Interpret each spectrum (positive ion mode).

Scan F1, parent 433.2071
strong (>30%): 155.0701 [C8H11O3+] 433.2063 [C20H33O10+ precursor]
medium (5-30%): 173.0807 [C8H13O4+] 217.1067 [C10H17O5+] 111.0442 [C6H7O2+] 156.0735 389.1800 [C18H29O9+ loss of C2H4O] 83.0496 [C5H7O+]
weak (<5%): 129.0546 [C6H9O3+] 127.0753 [C7H11O2+] 174.0839 390.1833 101.0599 345.1536 261.1328 113.0598 199.0963 218.1099 83.0860 137.0598 112.0476 89.0238
-> Tentatively 1,4,7,14,17,20-hexaoxacyclohexacosane-8,13,21,26-tetrone, O=C1CCCCC(=O)OCCOCCOC(=O)CCCCC(=O)OCCOCCO1 (C20H32O10, [M+H]+). Likely class: Carboxylic acids and derivatives. (p = 0.67). RT 171 s.
Structure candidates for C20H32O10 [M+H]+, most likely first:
  1,4,7,14,17,20-hexaoxacyclohexacosane-8,13,21,26-tetrone, O=C1CCCCC(=O)OCCOCCOC(=O)CCCCC(=O)OCCOCCO1 67%
  not listed 33%

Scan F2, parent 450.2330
strong (>30%): 155.0701 [C8H11O3+] 433.2064 [C20H33O10+ loss of NH3]
medium (5-30%): 173.0808 [C8H13O4+] 434.2100 217.1068 [C10H17O5+] 111.0456 [C6H7O2+] 389.1802 [C18H29O9+ loss of C2H7NO] 156.0736
weak (<5%): 129.0548 433.1498 83.0504 435.2207 390.1914 127.0768 101.0611 261.1372 345.1617 199.0994 174.0855
-> [M+NH4]+ of C20H32O10, probably 1,4,7,14,17,20-hexaoxacyclohexacosane-8,13,21,26-tetrone, O=C1CCCCC(=O)OCCOCCOC(=O)CCCCC(=O)OCCOCCO1. Likely class: Carboxylic acids and derivatives. (p = 0.74). RT 167 s.
Structure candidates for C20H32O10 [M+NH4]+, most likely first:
  1,4,7,14,17,20-hexaoxacyclohexacosane-8,13,21,26-tetrone, O=C1CCCCC(=O)OCCOCCOC(=O)CCCCC(=O)OCCOCCO1 74%
  not listed 26%

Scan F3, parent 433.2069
strong (>30%): 155.0701 [C8H11O3+] 433.2064 [C20H33O10+ precursor]
medium (5-30%): 173.0807 [C8H13O4+] 217.1068 [C10H17O5+] 111.0443 [C6H7O2+] 156.0734 389.1800 [C18H29O9+ loss of C2H4O] 83.0497 [C5H7O+]
weak (<5%): 127.0754 [C7H11O2+] 129.0547 [C6H9O3+] 261.1329 174.0841 199.0964 390.1833 345.1537 113.0598 218.1099 101.0601 83.0861 112.0475 89.0238 137.0597
-> Tentatively 1,4,7,14,17,20-hexaoxacyclohexacosane-8,13,21,26-tetrone, O=C1CCCCC(=O)OCCOCCOC(=O)CCCCC(=O)OCCOCCO1 (C20H32O10, [M+H]+). Likely class: Carboxylic acids and derivatives. (p = 0.67). RT 165 s.
Structure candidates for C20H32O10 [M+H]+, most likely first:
  1,4,7,14,17,20-hexaoxacyclohexacosane-8,13,21,26-tetrone, O=C1CCCCC(=O)OCCOCCOC(=O)CCCCC(=O)OCCOCCO1 67%
  not listed 33%

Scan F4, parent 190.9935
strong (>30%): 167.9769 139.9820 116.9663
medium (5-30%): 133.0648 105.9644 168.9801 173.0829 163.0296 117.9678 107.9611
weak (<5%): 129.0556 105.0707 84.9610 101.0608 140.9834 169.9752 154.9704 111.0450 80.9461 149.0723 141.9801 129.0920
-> Likely inorganic or metal-containing ion. (p = 0.80). RT 170 s.

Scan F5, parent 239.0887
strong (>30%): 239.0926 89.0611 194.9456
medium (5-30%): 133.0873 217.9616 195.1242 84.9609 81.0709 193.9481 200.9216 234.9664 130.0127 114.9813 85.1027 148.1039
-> By mass alone: 89.0611 C4H9O2+, 85.1027 C6H13+, 81.0709 C6H9+. No confident formula. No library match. RT 164 s.

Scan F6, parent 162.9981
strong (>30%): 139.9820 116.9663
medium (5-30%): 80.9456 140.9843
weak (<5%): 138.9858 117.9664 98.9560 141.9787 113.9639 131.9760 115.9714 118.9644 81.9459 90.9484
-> Likely inorganic or metal-containing ion. (p = 0.80). RT 168 s.

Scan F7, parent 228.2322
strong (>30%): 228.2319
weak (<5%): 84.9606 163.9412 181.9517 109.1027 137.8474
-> Composition C14H30NO+; not identified further. This scan alone may not settle the call. RT 169 s.

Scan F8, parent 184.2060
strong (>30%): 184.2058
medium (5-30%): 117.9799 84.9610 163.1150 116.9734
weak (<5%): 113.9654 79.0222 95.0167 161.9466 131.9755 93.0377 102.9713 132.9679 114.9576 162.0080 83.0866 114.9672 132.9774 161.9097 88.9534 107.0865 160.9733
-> By mass alone: 83.0866 C6H11+. No confident formula. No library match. RT 165 s.

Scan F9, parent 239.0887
strong (>30%): 239.0890 [C10H16NaO5+ precursor] 89.0601 [C4H9O2+] 133.0864 [C6H13O3+]
medium (5-30%): 195.1253 194.9462 84.9610 217.9622 177.0678 123.0819 [C8H11O+] 109.1021 [C8H13+]
weak (<5%): 192.9546
-> Tentatively Lactone G (AA-DEG), O=C1CCCCC(=O)OCCOCCO1 (C10H16O5, [M+Na]+). Another ion of the same compound would help confirm this. (p = 0.58). RT 170 s.

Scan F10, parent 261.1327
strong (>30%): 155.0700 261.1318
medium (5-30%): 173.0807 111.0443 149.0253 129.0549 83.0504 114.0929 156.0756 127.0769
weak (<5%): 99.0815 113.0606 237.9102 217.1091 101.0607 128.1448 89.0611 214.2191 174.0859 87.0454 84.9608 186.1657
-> Reads as magnesium adduct ion (MgC12H19N3O2+). (p = 0.65). RT 168 s.

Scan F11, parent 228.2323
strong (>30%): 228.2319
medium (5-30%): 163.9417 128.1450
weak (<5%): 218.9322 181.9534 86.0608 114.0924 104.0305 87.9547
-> Ion formula probably C14H30NO+. This scan alone may not settle the call. RT 163 s.

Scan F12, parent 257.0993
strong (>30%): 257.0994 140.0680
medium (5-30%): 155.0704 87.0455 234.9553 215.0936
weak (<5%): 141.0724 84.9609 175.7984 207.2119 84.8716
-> Ion formula probably C10H18NaO6+. Another ion of the same compound would help confirm this. RT 169 s.

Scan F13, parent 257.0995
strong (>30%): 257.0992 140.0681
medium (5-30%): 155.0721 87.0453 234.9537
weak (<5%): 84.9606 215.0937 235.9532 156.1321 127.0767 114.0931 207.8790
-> Composition C10H18NaO6+; not identified further. Another ion of the same compound would help confirm this. RT 164 s.

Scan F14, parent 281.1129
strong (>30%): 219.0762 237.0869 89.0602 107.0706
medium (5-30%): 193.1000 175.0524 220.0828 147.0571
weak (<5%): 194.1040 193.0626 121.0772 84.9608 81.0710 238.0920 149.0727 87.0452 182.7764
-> Candidate ion formulas, none certain: C13H17N2O5+ (score 0.69, explains 92%). The first would be C13H16N2O5 as [M+H]+. Assuming C13H17N2O5+: fragments: 237.0869 C11H13N2O4+, 219.0762 C11H11N2O3+, 193.1000 C10H13N2O2+, 175.0524 C9H7N2O2+, 147.0571 C8H7N2O+, 107.0706 C4H11O3+, 89.0602 C4H9O2+. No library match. RT 168 s.

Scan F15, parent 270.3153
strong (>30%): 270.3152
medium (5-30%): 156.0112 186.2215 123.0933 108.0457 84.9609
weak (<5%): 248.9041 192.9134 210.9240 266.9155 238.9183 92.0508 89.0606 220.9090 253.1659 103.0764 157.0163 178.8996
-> Ion formula probably C18H40N+. RT 165 s.

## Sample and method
MS platform: Q Exactive
Preparation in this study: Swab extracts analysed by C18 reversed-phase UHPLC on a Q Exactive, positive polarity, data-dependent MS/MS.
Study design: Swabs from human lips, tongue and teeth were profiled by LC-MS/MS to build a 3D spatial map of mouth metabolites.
Run type: standard
Method: C18 RP-UHPLC, Q Exactive, positive mode
Project: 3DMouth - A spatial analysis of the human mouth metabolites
Keywords: Human, Swab, Mouth, Teeth
Repository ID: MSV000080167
